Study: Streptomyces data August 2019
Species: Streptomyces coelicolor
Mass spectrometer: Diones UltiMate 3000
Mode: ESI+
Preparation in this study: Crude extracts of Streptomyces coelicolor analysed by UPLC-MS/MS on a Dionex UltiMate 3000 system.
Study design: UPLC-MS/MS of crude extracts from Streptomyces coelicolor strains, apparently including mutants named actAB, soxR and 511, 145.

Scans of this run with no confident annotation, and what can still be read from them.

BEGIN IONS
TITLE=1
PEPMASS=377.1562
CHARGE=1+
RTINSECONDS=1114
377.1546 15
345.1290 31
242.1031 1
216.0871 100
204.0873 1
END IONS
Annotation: Likely formula C16H20N6O5 ([M+H]+, ion C16H21N6O5+). Estimated probability 0.72.
Peak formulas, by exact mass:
345.1290 C15H17N6O4+ (loss of CH4O)
377.1546 C16H21N6O5+ (precursor)
Candidates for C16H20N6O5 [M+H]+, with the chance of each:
COC(=O)NC(CCc1c(C)nc2n(C)c3nc[nH]c3c(=O)n12)C(=O)OC (0.46)
none of these (0.54)

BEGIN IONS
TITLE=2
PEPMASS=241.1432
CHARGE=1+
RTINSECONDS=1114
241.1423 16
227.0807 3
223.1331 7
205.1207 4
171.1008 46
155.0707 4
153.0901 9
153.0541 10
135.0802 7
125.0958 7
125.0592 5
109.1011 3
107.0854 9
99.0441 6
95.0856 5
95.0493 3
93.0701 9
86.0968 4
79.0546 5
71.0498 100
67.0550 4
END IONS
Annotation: Likely formula C13H20O4 ([M+H]+, ion C13H21O4+). Estimated probability 0.89.
Peak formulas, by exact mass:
71.0498 C4H7O+ (loss of C9H14O3)
79.0546 C6H7+ (loss of C7H14O4)
93.0701 C7H9+ (loss of C6H12O4)
95.0856 C7H11+ (loss of C6H10O4)
99.0441 C5H7O2+ (loss of C8H14O2)
107.0854 C8H11+ (loss of C5H10O4)
125.0592 C7H9O2+ (loss of C6H12O2)
125.0958 C8H13O+ (loss of C5H8O3)
135.0802 C9H11O+ (loss of C4H10O3)
153.0541 C8H9O3+ (loss of C5H12O)
153.0901 C9H13O2+ (loss of C4H8O2)
155.0707 C8H11O3+ (loss of C5H10O)
171.1008 C9H15O3+ (loss of C4H6O)
205.1207 C13H17O2+ (loss of 2 H2O)
223.1331 C13H19O3+ (loss of H2O)
241.1423 C13H21O4+ (precursor)

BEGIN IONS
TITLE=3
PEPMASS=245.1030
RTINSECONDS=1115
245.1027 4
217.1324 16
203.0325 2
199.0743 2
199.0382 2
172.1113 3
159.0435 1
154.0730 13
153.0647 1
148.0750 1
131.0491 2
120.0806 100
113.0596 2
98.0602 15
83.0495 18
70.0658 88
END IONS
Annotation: Tentative formulas, best first: C12H13N4O2+ 0.88. Top candidate: [M+H]+ of C12H12N4O2. Assuming C12H13N4O2+: assigned ions: 120.0806 C8H10N+, 98.0602 C5H8NO+, 83.0495 C5H7O+, 70.0658 C4H8N+.

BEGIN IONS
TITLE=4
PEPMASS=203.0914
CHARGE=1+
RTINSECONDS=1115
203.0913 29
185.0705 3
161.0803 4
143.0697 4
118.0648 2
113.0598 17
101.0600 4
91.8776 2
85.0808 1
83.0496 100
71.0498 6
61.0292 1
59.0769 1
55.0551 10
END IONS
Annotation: Likely formula C9H14O5 ([M+H]+, ion C9H15O5+). Likely class: Carboxylic acids and derivatives. Estimated probability 0.74.
Peak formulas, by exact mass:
55.0551 C4H7+ (loss of C5H8O5)
71.0498 C4H7O+ (loss of C5H8O4)
83.0496 C5H7O+ (loss of C4H8O4)
113.0598 C6H9O2+ (loss of C3H6O3)
203.0913 C9H15O5+ (precursor)
Candidates, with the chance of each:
CC(=O)OCC12COC(C)(OC1)OC2 as [M+H]+ (0.14)
[3-(acetyloxymethyl)oxetan-3-yl]methyl acetate, CC(=O)OCC1(COC(C)=O)COC1 as [M+H]+ (0.14)
CC(=O)OCC(CO)(CO)COC(C)=O as [M+H-H2O]+ (0.10)
none of these (0.62)

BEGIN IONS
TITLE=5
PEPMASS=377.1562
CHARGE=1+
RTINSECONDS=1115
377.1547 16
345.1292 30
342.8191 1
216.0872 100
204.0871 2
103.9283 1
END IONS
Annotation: [M+H]+ of C16H20N6O5; best candidate, uncertain: COC(=O)NC(CCc1c(C)nc2n(C)c3nc[nH]c3c(=O)n12)C(=O)OC. Estimated probability 0.61.
Peak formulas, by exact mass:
345.1292 C15H17N6O4+ (loss of CH4O)
377.1547 C16H21N6O5+ (precursor)
Candidates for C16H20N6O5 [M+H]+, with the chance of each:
COC(=O)NC(CCc1c(C)nc2n(C)c3nc[nH]c3c(=O)n12)C(=O)OC (0.61)
none of these (0.39)

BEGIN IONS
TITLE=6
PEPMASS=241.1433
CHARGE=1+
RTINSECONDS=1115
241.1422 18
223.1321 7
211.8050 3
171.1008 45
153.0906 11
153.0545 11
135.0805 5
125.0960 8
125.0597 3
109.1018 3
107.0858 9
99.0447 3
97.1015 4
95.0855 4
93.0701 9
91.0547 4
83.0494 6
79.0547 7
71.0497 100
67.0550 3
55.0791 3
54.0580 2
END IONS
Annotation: Likely formula C13H20O4 ([M+H]+, ion C13H21O4+). Estimated probability 0.89.
Peak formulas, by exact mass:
71.0497 C4H7O+ (loss of C9H14O3)
79.0547 C6H7+ (loss of C7H14O4)
83.0494 C5H7O+ (loss of C8H14O3)
91.0547 C7H7+ (loss of C6H14O4)
93.0701 C7H9+ (loss of C6H12O4)
97.1015 C7H13+ (loss of C6H8O4)
107.0858 C8H11+ (loss of C5H10O4)
125.0960 C8H13O+ (loss of C5H8O3)
135.0805 C9H11O+ (loss of C4H10O3)
153.0545 C8H9O3+ (loss of C5H12O)
153.0906 C9H13O2+ (loss of C4H8O2)
171.1008 C9H15O3+ (loss of C4H6O)
223.1321 C13H19O3+ (loss of H2O)
241.1422 C13H21O4+ (precursor)

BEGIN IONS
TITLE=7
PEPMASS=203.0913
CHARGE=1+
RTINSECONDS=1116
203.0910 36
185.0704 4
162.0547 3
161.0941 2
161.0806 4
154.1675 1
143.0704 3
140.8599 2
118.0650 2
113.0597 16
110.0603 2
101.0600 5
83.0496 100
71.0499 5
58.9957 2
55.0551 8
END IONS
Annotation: Likely formula C9H14O5 ([M+H]+, ion C9H15O5+). Likely class: Carboxylic acids and derivatives. Estimated probability 0.73.
Peak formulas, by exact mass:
55.0551 C4H7+ (loss of C5H8O5)
71.0499 C4H7O+ (loss of C5H8O4)
83.0496 C5H7O+ (loss of C4H8O4)
101.0600 C5H9O2+ (loss of C4H6O3)
113.0597 C6H9O2+ (loss of C3H6O3)
203.0910 C9H15O5+ (precursor)
Candidates, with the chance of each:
CC(=O)OCC12COC(C)(OC1)OC2 as [M+H]+ (0.14)
[3-(acetyloxymethyl)oxetan-3-yl]methyl acetate, CC(=O)OCC1(COC(C)=O)COC1 as [M+H]+ (0.14)
CC(=O)OCC(CO)(CO)COC(C)=O as [M+H-H2O]+ (0.10)
none of these (0.62)

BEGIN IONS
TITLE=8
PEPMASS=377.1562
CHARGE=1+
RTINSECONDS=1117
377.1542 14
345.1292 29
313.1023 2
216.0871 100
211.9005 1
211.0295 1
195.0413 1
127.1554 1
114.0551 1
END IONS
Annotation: [M+H]+ of C16H20N6O5; best candidate, uncertain: COC(=O)NC(CCc1c(C)nc2n(C)c3nc[nH]c3c(=O)n12)C(=O)OC. This scan alone may not settle the call. Estimated probability 0.69.
Peak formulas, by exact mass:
345.1292 C15H17N6O4+ (loss of CH4O)
377.1542 C16H21N6O5+ (precursor)
Candidates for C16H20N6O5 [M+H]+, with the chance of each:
COC(=O)NC(CCc1c(C)nc2n(C)c3nc[nH]c3c(=O)n12)C(=O)OC (0.69)
none of these (0.31)

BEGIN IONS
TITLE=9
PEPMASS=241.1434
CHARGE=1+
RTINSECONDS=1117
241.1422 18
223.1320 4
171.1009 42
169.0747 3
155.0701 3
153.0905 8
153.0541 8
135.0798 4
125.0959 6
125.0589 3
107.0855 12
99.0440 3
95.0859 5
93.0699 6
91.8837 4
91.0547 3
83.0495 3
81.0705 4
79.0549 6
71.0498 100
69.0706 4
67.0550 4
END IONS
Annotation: Likely formula C13H20O4 ([M+H]+, ion C13H21O4+). Estimated probability 0.89.
Peak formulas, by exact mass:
67.0550 C5H7+ (loss of C8H14O4)
71.0498 C4H7O+ (loss of C9H14O3)
79.0549 C6H7+ (loss of C7H14O4)
93.0699 C7H9+ (loss of C6H12O4)
95.0859 C7H11+ (loss of C6H10O4)
107.0855 C8H11+ (loss of C5H10O4)
125.0959 C8H13O+ (loss of C5H8O3)
153.0541 C8H9O3+ (loss of C5H12O)
153.0905 C9H13O2+ (loss of C4H8O2)
171.1009 C9H15O3+ (loss of C4H6O)
241.1422 C13H21O4+ (precursor)

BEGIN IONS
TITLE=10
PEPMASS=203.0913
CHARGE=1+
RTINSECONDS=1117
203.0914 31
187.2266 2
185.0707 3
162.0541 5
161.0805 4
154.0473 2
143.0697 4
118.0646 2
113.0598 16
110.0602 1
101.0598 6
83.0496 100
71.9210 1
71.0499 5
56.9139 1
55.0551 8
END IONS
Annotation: Likely formula C9H14O5 ([M+H]+, ion C9H15O5+). Likely class: Carboxylic acids and derivatives. Estimated probability 0.73.
Peak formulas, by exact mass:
55.0551 C4H7+ (loss of C5H8O5)
71.0499 C4H7O+ (loss of C5H8O4)
83.0496 C5H7O+ (loss of C4H8O4)
101.0598 C5H9O2+ (loss of C4H6O3)
113.0598 C6H9O2+ (loss of C3H6O3)
143.0697 C7H11O3+ (loss of C2H4O2)
203.0914 C9H15O5+ (precursor)
Candidates, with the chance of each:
CC(=O)OCC12COC(C)(OC1)OC2 as [M+H]+ (0.14)
[3-(acetyloxymethyl)oxetan-3-yl]methyl acetate, CC(=O)OCC1(COC(C)=O)COC1 as [M+H]+ (0.14)
CC(=O)OCC(CO)(CO)COC(C)=O as [M+H-H2O]+ (0.10)
none of these (0.62)

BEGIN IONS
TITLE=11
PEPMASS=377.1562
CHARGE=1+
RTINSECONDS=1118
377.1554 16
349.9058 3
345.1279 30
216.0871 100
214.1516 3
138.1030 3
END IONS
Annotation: [M+H]+ of C16H20N6O5; best candidate, uncertain: COC(=O)NC(CCc1c(C)nc2n(C)c3nc[nH]c3c(=O)n12)C(=O)OC. This scan alone may not settle the call. Estimated probability 0.69.
Peak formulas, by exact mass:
345.1279 C15H17N6O4+ (loss of CH4O)
377.1554 C16H21N6O5+ (precursor)
Candidates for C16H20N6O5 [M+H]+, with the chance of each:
COC(=O)NC(CCc1c(C)nc2n(C)c3nc[nH]c3c(=O)n12)C(=O)OC (0.69)
none of these (0.31)

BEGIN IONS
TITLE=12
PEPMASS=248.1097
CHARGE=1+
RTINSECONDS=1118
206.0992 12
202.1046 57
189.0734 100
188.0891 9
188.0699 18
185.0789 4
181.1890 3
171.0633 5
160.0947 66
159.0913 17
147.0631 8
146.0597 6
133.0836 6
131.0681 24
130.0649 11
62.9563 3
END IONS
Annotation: Tentative composition C13H15N2O3+. The selected precursor is its M+1 isotope peak.

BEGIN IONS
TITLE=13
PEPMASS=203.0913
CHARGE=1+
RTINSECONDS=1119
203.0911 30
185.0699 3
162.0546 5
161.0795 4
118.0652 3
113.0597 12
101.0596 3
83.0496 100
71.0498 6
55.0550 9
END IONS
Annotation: Likely formula C9H14O5 ([M+H]+, ion C9H15O5+). Likely class: Carboxylic acids and derivatives. Estimated probability 0.74.
Peak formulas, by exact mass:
55.0550 C4H7+ (loss of C5H8O5)
71.0498 C4H7O+ (loss of C5H8O4)
83.0496 C5H7O+ (loss of C4H8O4)
113.0597 C6H9O2+ (loss of C3H6O3)
203.0911 C9H15O5+ (precursor)
Candidates, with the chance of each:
CC(=O)OCC12COC(C)(OC1)OC2 as [M+H]+ (0.14)
[3-(acetyloxymethyl)oxetan-3-yl]methyl acetate, CC(=O)OCC1(COC(C)=O)COC1 as [M+H]+ (0.14)
CC(=O)OCC(CO)(CO)COC(C)=O as [M+H-H2O]+ (0.10)
none of these (0.62)

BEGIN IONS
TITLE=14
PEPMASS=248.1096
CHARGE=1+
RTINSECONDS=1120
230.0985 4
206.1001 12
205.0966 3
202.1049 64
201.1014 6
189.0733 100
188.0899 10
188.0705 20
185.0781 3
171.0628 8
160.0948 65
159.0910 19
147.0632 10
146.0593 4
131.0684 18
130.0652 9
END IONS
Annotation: Tentative composition C13H15N2O3+. The selected precursor is its M+1 isotope peak.

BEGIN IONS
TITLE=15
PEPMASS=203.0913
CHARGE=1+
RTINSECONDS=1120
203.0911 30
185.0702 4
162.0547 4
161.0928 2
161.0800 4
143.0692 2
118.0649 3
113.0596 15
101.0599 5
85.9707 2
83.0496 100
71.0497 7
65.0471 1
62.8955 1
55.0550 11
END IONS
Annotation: Likely formula C9H14O5 ([M+H]+, ion C9H15O5+). Estimated probability 0.73.
Peak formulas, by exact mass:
55.0550 C4H7+ (loss of C5H8O5)
71.0497 C4H7O+ (loss of C5H8O4)
83.0496 C5H7O+ (loss of C4H8O4)
101.0599 C5H9O2+ (loss of C4H6O3)
113.0596 C6H9O2+ (loss of C3H6O3)
161.0800 C7H13O4+ (loss of C2H2O)
203.0911 C9H15O5+ (precursor)
Candidates, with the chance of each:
CC(=O)OCC12COC(C)(OC1)OC2 as [M+H]+ (0.14)
[3-(acetyloxymethyl)oxetan-3-yl]methyl acetate, CC(=O)OCC1(COC(C)=O)COC1 as [M+H]+ (0.14)
CC(=O)OCC(CO)(CO)COC(C)=O as [M+H-H2O]+ (0.10)
none of these (0.62)

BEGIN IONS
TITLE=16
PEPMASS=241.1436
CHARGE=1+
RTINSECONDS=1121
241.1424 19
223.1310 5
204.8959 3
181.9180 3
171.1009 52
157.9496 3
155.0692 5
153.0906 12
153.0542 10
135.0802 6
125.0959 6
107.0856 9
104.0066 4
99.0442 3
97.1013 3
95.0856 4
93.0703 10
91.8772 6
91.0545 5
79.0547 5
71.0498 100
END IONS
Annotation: Likely formula C13H20O4 ([M+H]+, ion C13H21O4+). Estimated probability 0.89.
Peak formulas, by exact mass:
71.0498 C4H7O+ (loss of C9H14O3)
79.0547 C6H7+ (loss of C7H14O4)
91.0545 C7H7+ (loss of C6H14O4)
93.0703 C7H9+ (loss of C6H12O4)
95.0856 C7H11+ (loss of C6H10O4)
107.0856 C8H11+ (loss of C5H10O4)
125.0959 C8H13O+ (loss of C5H8O3)
135.0802 C9H11O+ (loss of C4H10O3)
153.0542 C8H9O3+ (loss of C5H12O)
153.0906 C9H13O2+ (loss of C4H8O2)
155.0692 C8H11O3+ (loss of C5H10O)
171.1009 C9H15O3+ (loss of C4H6O)
223.1310 C13H19O3+ (loss of H2O)
241.1424 C13H21O4+ (precursor)

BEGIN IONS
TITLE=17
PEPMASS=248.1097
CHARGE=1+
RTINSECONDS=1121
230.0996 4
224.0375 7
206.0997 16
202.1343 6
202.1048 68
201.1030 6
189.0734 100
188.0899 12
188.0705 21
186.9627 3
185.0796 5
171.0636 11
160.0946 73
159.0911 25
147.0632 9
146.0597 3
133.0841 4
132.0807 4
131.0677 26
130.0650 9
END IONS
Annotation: Tentative composition C13H15N2O3+. The selected precursor is its M+1 isotope peak.

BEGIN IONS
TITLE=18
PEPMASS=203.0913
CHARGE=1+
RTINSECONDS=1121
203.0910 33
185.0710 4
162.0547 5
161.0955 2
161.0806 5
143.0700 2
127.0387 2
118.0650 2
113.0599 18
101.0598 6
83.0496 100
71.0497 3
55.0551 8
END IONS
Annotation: Likely formula C9H14O5 ([M+H]+, ion C9H15O5+). Likely class: Carboxylic acids and derivatives. Estimated probability 0.74.
Peak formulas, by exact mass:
55.0551 C4H7+ (loss of C5H8O5)
83.0496 C5H7O+ (loss of C4H8O4)
101.0598 C5H9O2+ (loss of C4H6O3)
113.0599 C6H9O2+ (loss of C3H6O3)
161.0806 C7H13O4+ (loss of C2H2O)
203.0910 C9H15O5+ (precursor)
Candidates, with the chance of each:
CC(=O)OCC12COC(C)(OC1)OC2 as [M+H]+ (0.14)
[3-(acetyloxymethyl)oxetan-3-yl]methyl acetate, CC(=O)OCC1(COC(C)=O)COC1 as [M+H]+ (0.14)
CC(=O)OCC(CO)(CO)COC(C)=O as [M+H-H2O]+ (0.10)
none of these (0.62)

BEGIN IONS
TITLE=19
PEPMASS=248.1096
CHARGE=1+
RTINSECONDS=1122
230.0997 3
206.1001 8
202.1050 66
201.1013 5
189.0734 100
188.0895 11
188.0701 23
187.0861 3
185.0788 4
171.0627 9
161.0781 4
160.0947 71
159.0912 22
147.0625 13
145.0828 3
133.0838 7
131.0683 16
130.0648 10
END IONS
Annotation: Mass differences fit CH2O2 to 202.1050, C2H4O2 to 188.0895. By mass alone: 130.0648 C9H8N+.

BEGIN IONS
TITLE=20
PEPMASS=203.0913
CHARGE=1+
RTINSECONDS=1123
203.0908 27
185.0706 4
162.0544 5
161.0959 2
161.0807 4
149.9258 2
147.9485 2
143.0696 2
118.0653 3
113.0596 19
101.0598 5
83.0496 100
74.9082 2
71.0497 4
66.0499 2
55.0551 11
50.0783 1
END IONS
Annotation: Likely formula C9H14O5 ([M+H]+, ion C9H15O5+). Estimated probability 0.73.
Peak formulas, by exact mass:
55.0551 C4H7+ (loss of C5H8O5)
71.0497 C4H7O+ (loss of C5H8O4)
83.0496 C5H7O+ (loss of C4H8O4)
101.0598 C5H9O2+ (loss of C4H6O3)
113.0596 C6H9O2+ (loss of C3H6O3)
203.0908 C9H15O5+ (precursor)
Candidates, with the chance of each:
CC(=O)OCC12COC(C)(OC1)OC2 as [M+H]+ (0.14)
[3-(acetyloxymethyl)oxetan-3-yl]methyl acetate, CC(=O)OCC1(COC(C)=O)COC1 as [M+H]+ (0.14)
CC(=O)OCC(CO)(CO)COC(C)=O as [M+H-H2O]+ (0.10)
none of these (0.62)

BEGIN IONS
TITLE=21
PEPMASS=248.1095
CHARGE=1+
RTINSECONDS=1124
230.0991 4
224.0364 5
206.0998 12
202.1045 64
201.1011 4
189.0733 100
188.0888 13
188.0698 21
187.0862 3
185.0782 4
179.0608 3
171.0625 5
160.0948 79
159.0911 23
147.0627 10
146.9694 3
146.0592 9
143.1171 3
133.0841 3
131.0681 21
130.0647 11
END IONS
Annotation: Mass differences fit C2H2O to 206.0998, CH2O2 to 202.1045, C2H4O2 to 188.0888. By mass alone: 130.0647 C9H8N+.

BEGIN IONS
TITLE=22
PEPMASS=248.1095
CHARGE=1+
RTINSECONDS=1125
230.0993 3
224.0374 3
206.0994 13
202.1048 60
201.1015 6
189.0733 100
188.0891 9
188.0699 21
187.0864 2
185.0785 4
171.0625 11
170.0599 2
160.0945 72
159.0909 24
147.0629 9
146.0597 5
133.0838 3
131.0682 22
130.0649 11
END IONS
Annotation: Tentative composition C13H15N2O3+. The selected precursor is its M+1 isotope peak.
